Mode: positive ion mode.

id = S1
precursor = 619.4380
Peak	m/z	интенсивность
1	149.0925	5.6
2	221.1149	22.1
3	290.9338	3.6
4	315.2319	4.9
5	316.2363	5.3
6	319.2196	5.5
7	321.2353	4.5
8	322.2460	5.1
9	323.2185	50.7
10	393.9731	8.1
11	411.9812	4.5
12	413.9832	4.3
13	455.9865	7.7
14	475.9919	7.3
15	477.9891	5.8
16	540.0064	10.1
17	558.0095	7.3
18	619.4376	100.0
Likely formula C31H64O10 ([M+Na]+, ion C31H64NaO10+). This ion alone may not settle the call. Observed at 6.8 min.
Peak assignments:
- 315.2319 C21H31O2+
- 619.4376 precursor

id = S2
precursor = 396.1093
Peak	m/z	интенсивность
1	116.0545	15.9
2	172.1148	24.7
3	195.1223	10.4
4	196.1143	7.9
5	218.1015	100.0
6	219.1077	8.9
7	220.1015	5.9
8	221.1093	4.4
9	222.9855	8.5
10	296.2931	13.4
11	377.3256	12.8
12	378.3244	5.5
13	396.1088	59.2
Likely formula C17H27NO2S3 ([M+Na]+, ion C17H27NNaO2S3+). Observed at 6.8 min.

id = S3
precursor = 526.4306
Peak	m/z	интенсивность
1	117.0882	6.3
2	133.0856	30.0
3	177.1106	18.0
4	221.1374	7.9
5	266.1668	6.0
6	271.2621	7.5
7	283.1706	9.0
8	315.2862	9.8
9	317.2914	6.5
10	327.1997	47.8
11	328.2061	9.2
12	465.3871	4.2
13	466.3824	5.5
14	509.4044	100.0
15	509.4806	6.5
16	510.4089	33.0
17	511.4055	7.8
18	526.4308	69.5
Likely formula C27H56O8 ([M+NH4]+, ion C27H60NO8+). Class: Organooxygen compounds. Observed at 6.8 min.
Structure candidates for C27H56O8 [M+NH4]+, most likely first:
- CCCCCCCCCCCCCOCCOCCOCCOCCOCCOCCOCCO 17%
- CC(C)CCCCCCCCCCOCCOCCOCCOCCOCCOCCOCCO 16%
- not listed 67%
Peak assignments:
- 271.2621 C17H35O2+
- 327.1997 C14H31O8+
- 509.4044 C27H57O8+ (loss of NH3)
- 526.4308 precursor

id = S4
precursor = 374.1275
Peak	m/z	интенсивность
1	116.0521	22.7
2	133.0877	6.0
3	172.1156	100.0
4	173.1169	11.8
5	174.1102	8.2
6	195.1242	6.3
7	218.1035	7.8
Likely formula C17H27NO2S3 ([M+H]+, ion C17H28NO2S3+). This ion alone may not settle the call. Observed at 6.8 min.
Peak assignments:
- 116.0521 C5H10NS+
- 172.1156 C9H18NS+
- 218.1035 C10H20NS2+

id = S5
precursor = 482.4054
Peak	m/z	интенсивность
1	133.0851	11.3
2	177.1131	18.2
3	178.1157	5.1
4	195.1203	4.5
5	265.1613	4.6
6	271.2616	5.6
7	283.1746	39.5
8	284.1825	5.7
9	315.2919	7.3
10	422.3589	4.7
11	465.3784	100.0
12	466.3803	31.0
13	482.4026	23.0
Likely formula C25H52O7 ([M+NH4]+, ion C25H56NO7+). Class: Organooxygen compounds. Observed at 6.9 min.
Structure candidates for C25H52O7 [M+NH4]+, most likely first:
- CCCCCCCCCCCCCOCCOCCOCCOCCOCCOCCO 33%
- CC(C)CCCCCCCCCCOCCOCCOCCOCCOCCOCCO 15%
- not listed 52%
Peak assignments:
- 283.1746 C12H27O7+
- 465.3784 C25H53O7+ (loss of NH3)
- 482.4026 precursor

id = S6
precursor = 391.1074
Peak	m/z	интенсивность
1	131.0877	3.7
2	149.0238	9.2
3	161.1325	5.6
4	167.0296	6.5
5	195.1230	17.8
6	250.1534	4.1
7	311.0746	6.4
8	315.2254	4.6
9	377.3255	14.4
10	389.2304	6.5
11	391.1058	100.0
Ion formula C21H21NaO4P+; adduct and structure open. This ion alone may not settle the call. Observed at 6.9 min.

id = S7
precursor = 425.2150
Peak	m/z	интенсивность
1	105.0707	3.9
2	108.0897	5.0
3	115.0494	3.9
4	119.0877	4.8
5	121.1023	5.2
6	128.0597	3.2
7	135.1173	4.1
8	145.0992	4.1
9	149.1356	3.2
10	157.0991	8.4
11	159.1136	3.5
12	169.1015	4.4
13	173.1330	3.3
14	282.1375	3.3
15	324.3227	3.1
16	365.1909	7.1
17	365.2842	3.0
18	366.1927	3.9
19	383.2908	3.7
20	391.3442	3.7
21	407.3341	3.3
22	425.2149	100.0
Tentative composition C20H34NaO8+. Observed at 7.2 min.

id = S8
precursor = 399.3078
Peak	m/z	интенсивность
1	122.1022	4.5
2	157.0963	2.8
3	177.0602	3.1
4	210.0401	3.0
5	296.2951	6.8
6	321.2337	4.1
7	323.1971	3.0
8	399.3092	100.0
Tentative composition C21H44NaO5+. This ion alone may not settle the call. Observed at 7.5 min.

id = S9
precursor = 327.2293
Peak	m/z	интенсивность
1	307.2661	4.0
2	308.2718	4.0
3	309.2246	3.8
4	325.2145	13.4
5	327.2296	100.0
Tentative composition C20H32NaO2+. This scan alone may not settle the call. Observed at 7.5 min.

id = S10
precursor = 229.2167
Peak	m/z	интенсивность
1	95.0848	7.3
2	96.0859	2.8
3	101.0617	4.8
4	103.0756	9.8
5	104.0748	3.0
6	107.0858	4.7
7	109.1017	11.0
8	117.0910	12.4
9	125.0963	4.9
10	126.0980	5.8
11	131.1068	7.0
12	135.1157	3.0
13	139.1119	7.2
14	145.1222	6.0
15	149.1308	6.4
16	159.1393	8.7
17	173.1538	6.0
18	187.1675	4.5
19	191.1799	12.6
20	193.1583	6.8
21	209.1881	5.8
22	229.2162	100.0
Ion formula C14H29O2+; adduct and structure open. Observed at 7.5 min.

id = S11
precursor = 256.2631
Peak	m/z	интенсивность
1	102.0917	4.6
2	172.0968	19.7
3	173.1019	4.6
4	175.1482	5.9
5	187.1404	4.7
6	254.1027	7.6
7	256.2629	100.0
Tentative composition C16H34NO+. This scan alone may not settle the call. Observed at 7.7 min.

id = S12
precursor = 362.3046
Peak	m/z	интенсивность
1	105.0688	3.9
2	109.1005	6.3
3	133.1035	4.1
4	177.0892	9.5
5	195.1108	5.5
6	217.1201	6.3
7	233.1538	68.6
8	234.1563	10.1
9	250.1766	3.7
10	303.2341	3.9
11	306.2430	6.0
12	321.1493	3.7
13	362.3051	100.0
Formula candidates: C23H40NO2+ (45% of fragment height). If right, neutral C23H39NO2, [M+H]+. Assuming C23H40NO2+: fragments: 306.2430 C19H32NO2+, 233.1538 C15H21O2+, 109.1005 C8H13+, 105.0688 C8H9+. Observed at 7.7 min.

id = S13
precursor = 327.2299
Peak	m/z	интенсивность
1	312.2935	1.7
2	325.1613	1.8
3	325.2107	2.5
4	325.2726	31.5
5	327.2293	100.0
Tentative composition C20H32NaO2+. Observed at 8.0 min.

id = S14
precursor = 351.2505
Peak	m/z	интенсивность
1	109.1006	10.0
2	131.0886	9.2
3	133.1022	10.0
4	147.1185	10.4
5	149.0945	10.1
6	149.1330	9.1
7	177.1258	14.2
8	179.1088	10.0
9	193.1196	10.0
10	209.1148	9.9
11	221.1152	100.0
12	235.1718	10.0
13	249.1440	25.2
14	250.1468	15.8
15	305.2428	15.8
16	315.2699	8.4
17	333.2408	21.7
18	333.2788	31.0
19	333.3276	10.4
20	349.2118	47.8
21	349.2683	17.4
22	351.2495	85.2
Precursor loses H2O to 333.2408. By mass alone: 149.1330 C11H17+, 133.1022 C10H13+, 109.1006 C8H13+. Observed at 8.0 min.

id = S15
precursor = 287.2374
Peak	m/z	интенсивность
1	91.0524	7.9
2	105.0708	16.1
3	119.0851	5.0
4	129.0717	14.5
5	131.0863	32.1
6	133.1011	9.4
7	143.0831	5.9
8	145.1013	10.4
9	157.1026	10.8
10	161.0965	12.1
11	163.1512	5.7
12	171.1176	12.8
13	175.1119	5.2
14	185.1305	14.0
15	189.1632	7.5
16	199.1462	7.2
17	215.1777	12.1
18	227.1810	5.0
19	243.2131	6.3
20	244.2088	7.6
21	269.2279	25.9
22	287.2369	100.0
Likely formula C20H32O2 ([M+H-H2O]+, ion C20H31O+). Observed at 8.0 min.
Peak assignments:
- 105.0708 C8H9+
- 119.0851 C9H11+
- 131.0863 C10H11+
- 133.1011 C10H13+
- 145.1013 C11H13+
- 161.0965 C11H13O+
- 171.1176 C13H15+
- 175.1119 C12H15O+
- 189.1632 C14H21+ (loss of C6H10O)
- 269.2279 C20H29+ (loss of H2O)
- 287.2369 precursor

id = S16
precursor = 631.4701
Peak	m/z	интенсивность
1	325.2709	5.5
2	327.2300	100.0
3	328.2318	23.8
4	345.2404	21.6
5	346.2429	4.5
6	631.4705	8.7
Tentative composition C40H64NaO4+. Observed at 8.1 min.
Peak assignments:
- 325.2709 C18H38NaO3+
- 631.4705 precursor

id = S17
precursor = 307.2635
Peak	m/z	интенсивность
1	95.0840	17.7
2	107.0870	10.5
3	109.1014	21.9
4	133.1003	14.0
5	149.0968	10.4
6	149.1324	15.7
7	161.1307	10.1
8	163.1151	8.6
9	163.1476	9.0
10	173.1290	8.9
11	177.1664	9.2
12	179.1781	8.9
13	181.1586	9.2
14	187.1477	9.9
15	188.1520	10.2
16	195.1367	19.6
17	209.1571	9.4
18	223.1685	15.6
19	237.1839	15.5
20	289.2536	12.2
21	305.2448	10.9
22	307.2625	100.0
Tentatively the lipid FA 20:3 (C20H34O2, [M+H]+). Observed at 8.5 min.
Peak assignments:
- 109.1014 C8H13+
- 133.1003 C10H13+
- 149.0968 C10H13O+
- 149.1324 C11H17+
- 163.1476 C12H19+
- 181.1586 C12H21O+
- 195.1367 C12H19O2+
- 223.1685 C14H23O2+ (loss of C6H12)
- 237.1839 C15H25O2+ (loss of C5H10)
- 289.2536 C20H33O+ (loss of H2O)
- 307.2625 precursor

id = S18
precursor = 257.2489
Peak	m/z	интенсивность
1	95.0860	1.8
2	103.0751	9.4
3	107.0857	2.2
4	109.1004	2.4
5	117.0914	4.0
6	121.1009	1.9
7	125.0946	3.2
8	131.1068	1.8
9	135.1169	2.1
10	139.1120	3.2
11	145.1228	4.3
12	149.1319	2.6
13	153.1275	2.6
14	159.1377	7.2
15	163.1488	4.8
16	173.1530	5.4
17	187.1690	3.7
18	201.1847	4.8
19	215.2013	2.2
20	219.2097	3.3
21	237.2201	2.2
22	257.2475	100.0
Tentative composition C16H33O2+. Observed at 8.7 min.
Structure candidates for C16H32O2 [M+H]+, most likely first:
- Methyl pentadecanoate, CCCCCCCCCCCCCCC(=O)OC 18%
- not listed 82%
Peak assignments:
- 95.0860 C7H11+
- 103.0751 C5H11O2+
- 107.0857 C8H11+
- 109.1004 C8H13+
- 117.0914 C6H13O2+
- 121.1009 C9H13+
- 131.1068 C7H15O2+
- 135.1169 C10H15+
- 139.1120 C9H15O+
- 145.1228 C8H17O2+
- 159.1377 C9H19O2+ (loss of C7H14)
- 173.1530 C10H21O2+ (loss of C6H12)
- 187.1690 C11H23O2+ (loss of C5H10)
- 201.1847 C12H25O2+ (loss of C4H8)
- 215.2013 C13H27O2+ (loss of C3H6)
- 257.2475 precursor

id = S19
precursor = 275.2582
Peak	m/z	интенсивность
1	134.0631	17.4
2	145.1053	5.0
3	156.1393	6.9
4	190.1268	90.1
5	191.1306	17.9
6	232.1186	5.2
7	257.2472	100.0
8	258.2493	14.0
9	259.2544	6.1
Tentative composition C16H35O3+. This ion alone may not settle the call. Some main peaks are unassigned, so the spectrum may be mixed. Observed at 8.7 min.

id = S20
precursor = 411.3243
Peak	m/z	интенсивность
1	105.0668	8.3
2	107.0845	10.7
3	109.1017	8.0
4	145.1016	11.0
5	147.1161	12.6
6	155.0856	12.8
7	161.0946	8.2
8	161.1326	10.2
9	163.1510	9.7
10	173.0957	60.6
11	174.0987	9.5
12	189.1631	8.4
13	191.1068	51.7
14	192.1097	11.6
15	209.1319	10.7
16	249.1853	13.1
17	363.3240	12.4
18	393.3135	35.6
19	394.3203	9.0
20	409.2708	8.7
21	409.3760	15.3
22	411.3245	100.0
Tentative composition C28H43O2+. Class: Steroids and steroid derivatives. Observed at 8.7 min.
Structure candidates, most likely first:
- Ergosterol peroxide, CC(C)C(C)C=CC(C)C1CCC2C1(C)CCC1C23C=CC2(CC(O)CCC12C)OO3 as [M+H-H2O]+ 30%
- cyathisterone, CC(C)C(C)C=CC(C)C1CCC2C3=CC(=O)C4CC(=O)CCC4(C)C3CCC21C as [M+H]+ 3%
- not listed 67%
Peak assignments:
- 107.0845 C8H11+
- 109.1017 C8H13+
- 145.1016 C11H13+
- 147.1161 C11H15+
- 155.0856 C12H11+
- 161.1326 C12H17+
- 173.0957 C12H13O+
- 189.1631 C14H21+
- 191.1068 C12H15O2+
- 209.1319 C16H17+
- 249.1853 C16H25O2+
- 393.3135 C28H41O+ (loss of H2O)
- 394.3203 C28H42O+•
- 411.3245 precursor

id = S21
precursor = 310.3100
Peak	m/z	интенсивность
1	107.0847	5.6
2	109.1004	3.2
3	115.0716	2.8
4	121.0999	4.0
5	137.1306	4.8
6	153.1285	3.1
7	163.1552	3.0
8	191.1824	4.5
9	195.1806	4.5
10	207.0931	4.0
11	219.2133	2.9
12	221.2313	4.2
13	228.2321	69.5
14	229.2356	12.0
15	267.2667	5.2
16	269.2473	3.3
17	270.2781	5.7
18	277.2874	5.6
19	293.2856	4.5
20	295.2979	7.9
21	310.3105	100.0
Likely formula C20H39NO ([M+H]+, ion C20H40NO+). Observed at 8.8 min.
Structure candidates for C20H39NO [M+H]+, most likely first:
- N-cyclohexyltetradecanamide, CCCCCCCCCCCCCC(=O)NC1CCCCC1 39%
- not listed 61%
Peak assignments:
- 107.0847 C8H11+
- 109.1004 C8H13+
- 228.2321 C14H30NO+ (loss of C6H10)
- 267.2667 C18H35O+ (loss of C2H5N)
- 270.2781 C17H36NO+ (loss of C3H4)
- 293.2856 C20H37O+ (loss of NH3)
- 310.3105 precursor

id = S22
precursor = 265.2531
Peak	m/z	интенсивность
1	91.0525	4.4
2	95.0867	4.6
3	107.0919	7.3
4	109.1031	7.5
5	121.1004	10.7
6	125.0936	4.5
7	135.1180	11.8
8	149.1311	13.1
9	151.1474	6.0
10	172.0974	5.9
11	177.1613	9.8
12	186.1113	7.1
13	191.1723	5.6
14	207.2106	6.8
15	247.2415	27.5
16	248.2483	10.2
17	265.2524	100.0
Ion formula C18H33O+; adduct and structure open. Observed at 8.8 min.

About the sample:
Organism: Cyanobacteria
Instrument: maXis
Project: Cyanobacteria Plate 32 33 34
